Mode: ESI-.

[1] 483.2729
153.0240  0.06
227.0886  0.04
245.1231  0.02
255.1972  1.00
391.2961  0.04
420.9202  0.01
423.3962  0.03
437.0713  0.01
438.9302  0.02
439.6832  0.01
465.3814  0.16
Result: Tentatively the lipid LPG 16:0 (C22H45O9P, [M-H]-). A better scan would help confirm this. (p = 0.67). Retention 5580 s. CE 35.
Fragment ions: 255.1972 = C15H27O3-

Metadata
Listed for the study as a whole: Petroselinum crispum, blank sample
Instrument: LTQ-FT (Thermo Fisher Scientific)
Sample: organism: Petroselinum crispum; tissue: shoot; cultivar: Paramount; treatment: greenhouse grown
Project: LC-MS analysis of parsley
